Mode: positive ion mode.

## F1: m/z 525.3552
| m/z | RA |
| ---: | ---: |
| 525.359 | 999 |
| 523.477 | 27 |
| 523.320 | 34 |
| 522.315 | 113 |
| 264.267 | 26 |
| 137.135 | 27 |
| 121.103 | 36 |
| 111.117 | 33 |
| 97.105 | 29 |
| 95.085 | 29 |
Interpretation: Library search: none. No formula scored well. Small ions: 111.117 C8H15+, 95.085 C7H11+. RT = 544 s

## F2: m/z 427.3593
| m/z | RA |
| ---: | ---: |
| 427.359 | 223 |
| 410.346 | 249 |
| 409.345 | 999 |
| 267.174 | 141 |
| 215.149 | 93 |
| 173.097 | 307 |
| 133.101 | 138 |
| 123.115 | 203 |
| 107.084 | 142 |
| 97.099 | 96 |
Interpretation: Composition C29H47O2+; not identified further. This scan alone may not settle the call. RT = 511 s

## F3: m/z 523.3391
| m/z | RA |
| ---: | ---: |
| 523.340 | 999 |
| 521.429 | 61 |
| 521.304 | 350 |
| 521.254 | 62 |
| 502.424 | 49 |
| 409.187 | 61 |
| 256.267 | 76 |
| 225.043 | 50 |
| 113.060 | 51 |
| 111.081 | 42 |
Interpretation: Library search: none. No formula scored well. Small ions: 113.060 C6H9O2+, 111.081 C7H11O+. RT = 522 s

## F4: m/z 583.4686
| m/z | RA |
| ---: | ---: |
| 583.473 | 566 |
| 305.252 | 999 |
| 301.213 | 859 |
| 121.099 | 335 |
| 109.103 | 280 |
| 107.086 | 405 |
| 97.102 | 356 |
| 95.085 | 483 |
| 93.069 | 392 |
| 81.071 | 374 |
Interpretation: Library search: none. No formula scored well. Small ions: 107.086 C8H11+, 97.102 C7H13+, 95.085 C7H11+, 81.071 C6H9+. RT = 599 s

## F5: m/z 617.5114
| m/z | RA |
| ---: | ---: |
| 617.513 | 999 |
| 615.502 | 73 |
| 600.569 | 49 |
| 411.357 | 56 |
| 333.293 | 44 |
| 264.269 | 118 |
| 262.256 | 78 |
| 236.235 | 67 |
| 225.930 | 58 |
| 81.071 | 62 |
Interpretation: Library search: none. No formula scored well. RT = 555 s

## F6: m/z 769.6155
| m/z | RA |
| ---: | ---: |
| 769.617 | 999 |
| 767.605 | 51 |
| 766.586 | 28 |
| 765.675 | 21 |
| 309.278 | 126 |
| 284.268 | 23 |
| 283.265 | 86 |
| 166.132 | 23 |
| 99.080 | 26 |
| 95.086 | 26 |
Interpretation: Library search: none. No formula scored well. Small ions: 95.086 C7H11+. RT = 554 s

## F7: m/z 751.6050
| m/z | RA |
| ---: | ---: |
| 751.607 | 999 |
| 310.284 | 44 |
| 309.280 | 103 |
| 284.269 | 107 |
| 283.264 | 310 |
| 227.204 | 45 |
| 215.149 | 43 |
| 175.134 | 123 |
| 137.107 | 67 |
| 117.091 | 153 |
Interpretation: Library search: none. No formula scored well. Small ions: 117.091 C6H13O2+. RT = 564 s

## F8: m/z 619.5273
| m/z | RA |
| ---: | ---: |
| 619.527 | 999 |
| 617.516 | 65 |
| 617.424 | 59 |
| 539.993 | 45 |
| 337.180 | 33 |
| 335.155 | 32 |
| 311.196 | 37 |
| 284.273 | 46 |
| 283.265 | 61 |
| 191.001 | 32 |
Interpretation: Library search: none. No formula scored well. RT = 596 s

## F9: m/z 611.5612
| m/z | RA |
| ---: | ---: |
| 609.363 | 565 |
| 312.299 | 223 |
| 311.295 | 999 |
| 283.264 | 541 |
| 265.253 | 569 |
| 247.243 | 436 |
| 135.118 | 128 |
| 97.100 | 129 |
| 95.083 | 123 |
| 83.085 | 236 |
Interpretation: Ion formula probably C38H75O5+. Another ion of the same compound would help confirm this. RT = 563 s.
Peak assignments: 311.295 = C20H39O2+; 283.264 = C18H35O2+; 265.253 = C18H33O+; 247.243 = C18H31+; 135.118 = C10H15+; 97.100 = C7H13+; 83.085 = C6H11+

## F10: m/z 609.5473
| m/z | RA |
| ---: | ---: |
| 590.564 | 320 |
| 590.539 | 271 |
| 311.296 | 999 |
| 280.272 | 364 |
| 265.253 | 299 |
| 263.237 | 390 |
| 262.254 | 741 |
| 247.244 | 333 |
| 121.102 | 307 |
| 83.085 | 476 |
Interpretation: Ion formula probably C38H73O5+. RT = 510 s

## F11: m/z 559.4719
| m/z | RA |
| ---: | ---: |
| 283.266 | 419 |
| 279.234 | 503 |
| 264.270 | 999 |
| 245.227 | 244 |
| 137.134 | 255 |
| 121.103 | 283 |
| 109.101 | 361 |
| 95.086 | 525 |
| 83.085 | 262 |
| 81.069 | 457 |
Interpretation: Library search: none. No formula scored well. Small ions: 95.086 C7H11+, 83.085 C6H11+, 81.069 C6H9+. RT = 567 s

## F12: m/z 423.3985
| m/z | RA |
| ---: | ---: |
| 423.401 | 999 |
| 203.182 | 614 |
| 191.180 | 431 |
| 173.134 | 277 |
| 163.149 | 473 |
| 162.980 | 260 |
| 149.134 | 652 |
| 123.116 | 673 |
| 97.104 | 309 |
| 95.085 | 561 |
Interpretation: Ion formula probably C31H51+. This scan alone may not settle the call. Much of the strong signal is not assigned to this ion. RT = 526 s

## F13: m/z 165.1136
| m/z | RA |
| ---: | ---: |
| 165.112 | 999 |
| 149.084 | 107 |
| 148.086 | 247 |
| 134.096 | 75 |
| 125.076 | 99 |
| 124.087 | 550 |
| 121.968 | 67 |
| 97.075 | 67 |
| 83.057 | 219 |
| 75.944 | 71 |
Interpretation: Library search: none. No formula scored well. Mass differences fit NH3 to 148.086. Small ions: 134.096 C9H12N+, 124.087 C6H10N3+. RT = 601 s

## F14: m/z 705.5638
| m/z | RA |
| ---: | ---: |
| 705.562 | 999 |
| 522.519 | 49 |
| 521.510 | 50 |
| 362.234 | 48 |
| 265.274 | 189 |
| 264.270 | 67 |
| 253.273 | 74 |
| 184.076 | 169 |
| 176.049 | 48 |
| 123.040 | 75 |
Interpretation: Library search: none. No formula scored well. RT = 528 s

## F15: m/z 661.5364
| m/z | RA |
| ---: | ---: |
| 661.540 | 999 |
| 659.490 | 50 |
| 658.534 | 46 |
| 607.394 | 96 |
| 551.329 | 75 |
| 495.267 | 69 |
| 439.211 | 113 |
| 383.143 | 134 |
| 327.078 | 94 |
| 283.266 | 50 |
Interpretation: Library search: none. No formula scored well. RT = 550 s

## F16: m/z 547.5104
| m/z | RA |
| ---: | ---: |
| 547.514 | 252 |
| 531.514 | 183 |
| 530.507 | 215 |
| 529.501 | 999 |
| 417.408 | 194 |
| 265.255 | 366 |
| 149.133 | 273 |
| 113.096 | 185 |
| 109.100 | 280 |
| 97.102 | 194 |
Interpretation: Ion formula probably C36H67O3+. RT = 586 s.
Peak assignments: 547.514 = precursor; 530.507 = C36H66O2+•; 529.501 = C36H65O2+ (loss of H2O); 149.133 = C11H17+; 113.096 = C7H13O+; 97.102 = C7H13+

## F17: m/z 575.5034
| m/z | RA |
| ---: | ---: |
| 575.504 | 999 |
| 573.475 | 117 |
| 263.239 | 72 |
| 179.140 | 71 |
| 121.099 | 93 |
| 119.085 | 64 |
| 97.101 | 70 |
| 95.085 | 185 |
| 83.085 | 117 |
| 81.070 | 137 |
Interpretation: Ion formula probably C37H67O4+. This spectrum alone may not be enough to confirm it. RT = 566 s.
Peak assignments: 575.504 = precursor; 263.239 = C18H31O+; 119.085 = C9H11+; 97.101 = C7H13+; 95.085 = C7H11+; 83.085 = C6H11+; 81.070 = C6H9+

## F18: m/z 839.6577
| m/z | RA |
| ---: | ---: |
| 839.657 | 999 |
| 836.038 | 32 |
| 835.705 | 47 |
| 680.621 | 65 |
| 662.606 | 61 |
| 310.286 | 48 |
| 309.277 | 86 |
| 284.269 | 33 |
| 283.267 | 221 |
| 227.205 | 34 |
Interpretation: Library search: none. No formula scored well. RT = 555 s

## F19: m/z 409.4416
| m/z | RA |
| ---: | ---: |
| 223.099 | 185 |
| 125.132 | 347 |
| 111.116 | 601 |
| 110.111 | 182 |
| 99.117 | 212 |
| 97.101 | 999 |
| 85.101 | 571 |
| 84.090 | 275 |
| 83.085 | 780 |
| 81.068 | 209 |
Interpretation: Tentatively the lipid FOH 28:1 (C28H56O, [M+H]+). RT = 535 s.
Peak assignments: 125.132 = C9H17+; 111.116 = C8H15+; 99.117 = C7H15+; 97.101 = C7H13+; 85.101 = C6H13+; 83.085 = C6H11+

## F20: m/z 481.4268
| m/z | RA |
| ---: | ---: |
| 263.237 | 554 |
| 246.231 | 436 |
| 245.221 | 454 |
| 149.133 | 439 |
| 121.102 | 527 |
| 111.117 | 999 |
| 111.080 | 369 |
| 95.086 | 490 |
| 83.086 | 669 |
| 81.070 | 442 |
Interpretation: Likely formula C30H56O4 ([M+H]+, ion C30H57O4+). Class: Fatty Acyls. This scan alone may not settle the call. RT = 552 s.
Peak assignments: 263.237 = C18H31O+; 149.133 = C11H17+; 121.102 = C9H13+; 111.117 = C8H15+; 111.080 = C7H11O+; 95.086 = C7H11+; 83.086 = C6H11+; 81.070 = C6H9+
Ranked candidates for C30H56O4 [M+H]+: dodecanoyl (Z,12R)-12-hydroxyoctadec-9-enoate, CCCCCCCCCCCC(=O)OC(=O)CCCCCCCC=CCC(O)CCCCCC 0.06; CCCCCCCCCCOC(=O)CCCCCCCC=CCC(CCCCCC)OC(C)=O (in silico) 0.04; none of these 0.90

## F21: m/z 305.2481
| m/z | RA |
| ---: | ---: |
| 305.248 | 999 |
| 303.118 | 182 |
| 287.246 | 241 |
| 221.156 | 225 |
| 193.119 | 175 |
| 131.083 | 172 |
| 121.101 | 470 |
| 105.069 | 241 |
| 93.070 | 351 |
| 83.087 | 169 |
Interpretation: Composition C20H33O2+; not identified further. RT = 599 s

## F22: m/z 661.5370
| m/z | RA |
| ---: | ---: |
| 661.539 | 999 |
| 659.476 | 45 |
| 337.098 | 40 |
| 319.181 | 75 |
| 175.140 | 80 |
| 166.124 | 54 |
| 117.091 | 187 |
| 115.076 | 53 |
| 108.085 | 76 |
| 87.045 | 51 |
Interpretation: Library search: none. No formula scored well. Small ions: 166.124 C10H16NO+, 115.076 C6H11O2+, 87.045 C4H7O2+. RT = 523 s

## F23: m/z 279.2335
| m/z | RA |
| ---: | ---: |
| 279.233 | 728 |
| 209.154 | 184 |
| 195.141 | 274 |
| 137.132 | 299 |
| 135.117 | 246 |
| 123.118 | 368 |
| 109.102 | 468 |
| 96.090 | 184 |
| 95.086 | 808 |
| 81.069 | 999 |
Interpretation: Likely the lipid FA 18:3 (C18H30O2, [M+H]+). RT = 570 s.
Peak assignments: 279.233 = precursor; 209.154 = C13H21O2+ (loss of C5H10); 135.117 = C10H15+; 109.102 = C8H13+; 95.086 = C7H11+; 81.069 = C6H9+

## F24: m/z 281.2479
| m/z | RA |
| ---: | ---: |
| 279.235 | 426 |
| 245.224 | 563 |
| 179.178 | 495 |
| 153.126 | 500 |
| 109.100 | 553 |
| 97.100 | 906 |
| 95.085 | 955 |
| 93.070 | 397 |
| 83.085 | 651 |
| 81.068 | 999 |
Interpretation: Composition C18H33O2+; not identified further. RT = 532 s

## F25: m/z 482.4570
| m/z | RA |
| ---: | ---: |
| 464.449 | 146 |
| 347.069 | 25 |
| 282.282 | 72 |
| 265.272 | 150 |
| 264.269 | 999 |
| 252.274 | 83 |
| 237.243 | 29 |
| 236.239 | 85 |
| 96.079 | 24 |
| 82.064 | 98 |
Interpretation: Tentatively the lipid Cer 30:1;O2 (C30H59NO3, [M+H]+). This scan alone may not settle the call. RT = 517 s.
Peak assignments: 464.449 = C30H58NO2+ (loss of H2O); 264.269 = C18H34N+; 82.064 = C5H8N+

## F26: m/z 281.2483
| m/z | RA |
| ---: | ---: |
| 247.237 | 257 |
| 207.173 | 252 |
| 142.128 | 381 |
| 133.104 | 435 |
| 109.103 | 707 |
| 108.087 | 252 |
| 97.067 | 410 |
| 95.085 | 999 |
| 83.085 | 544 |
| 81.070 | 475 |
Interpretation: Composition C18H33O2+; not identified further. Much of the strong signal is not assigned to this ion. RT = 590 s

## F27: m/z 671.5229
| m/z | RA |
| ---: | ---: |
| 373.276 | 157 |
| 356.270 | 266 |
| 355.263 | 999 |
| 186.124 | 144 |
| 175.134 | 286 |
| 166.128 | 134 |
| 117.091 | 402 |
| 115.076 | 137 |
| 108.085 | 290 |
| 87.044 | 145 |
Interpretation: Ion formula probably C42H71O6+. This scan alone may not settle the call. RT = 510 s.
Peak assignments: 373.276 = C24H37O3+; 355.263 = C24H35O2+; 175.134 = C9H19O3+; 117.091 = C6H13O2+; 115.076 = C6H11O2+; 87.044 = C4H7O2+

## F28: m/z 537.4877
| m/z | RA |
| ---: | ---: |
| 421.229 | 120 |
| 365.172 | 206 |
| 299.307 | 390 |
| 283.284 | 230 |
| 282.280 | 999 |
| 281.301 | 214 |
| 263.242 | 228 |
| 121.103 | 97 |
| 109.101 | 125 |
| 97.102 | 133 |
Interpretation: Ion formula probably C34H65O4+. This scan alone may not settle the call. Much of the strong signal is not assigned to this ion. RT = 526 s

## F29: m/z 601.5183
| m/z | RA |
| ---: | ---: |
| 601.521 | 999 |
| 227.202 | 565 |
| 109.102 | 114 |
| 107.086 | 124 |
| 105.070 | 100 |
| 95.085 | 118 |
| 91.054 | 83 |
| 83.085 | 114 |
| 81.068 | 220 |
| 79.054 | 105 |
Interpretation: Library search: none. No formula scored well. Small ions: 109.102 C8H13+, 107.086 C8H11+, 105.070 C8H9+, 95.085 C7H11+, 91.054 C7H7+, 83.085 C6H11+, 79.054 C6H7+. RT = 570 s

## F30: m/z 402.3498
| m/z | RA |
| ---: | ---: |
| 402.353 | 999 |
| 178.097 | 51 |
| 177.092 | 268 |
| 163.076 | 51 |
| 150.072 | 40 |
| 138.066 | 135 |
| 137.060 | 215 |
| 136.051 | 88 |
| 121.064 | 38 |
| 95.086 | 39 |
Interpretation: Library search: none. No formula scored well. Small ions: 138.066 C6H8N3O+, 95.086 C7H11+. RT = 542 s

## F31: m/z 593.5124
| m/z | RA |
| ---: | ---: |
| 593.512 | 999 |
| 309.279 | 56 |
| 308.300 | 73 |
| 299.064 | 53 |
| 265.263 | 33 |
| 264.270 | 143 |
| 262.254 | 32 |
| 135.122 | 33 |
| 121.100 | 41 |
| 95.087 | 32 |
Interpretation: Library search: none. No formula scored well. RT = 596 s

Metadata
Organism or sample type: Homo sapiens
Instrument: maXis
Sample metadata: material: stool; cesarean delivery: No; extract: 90% ethanol; clinical group: rotavirus vaccine non-responder; treatment: antibiotic use: <1 week
Title: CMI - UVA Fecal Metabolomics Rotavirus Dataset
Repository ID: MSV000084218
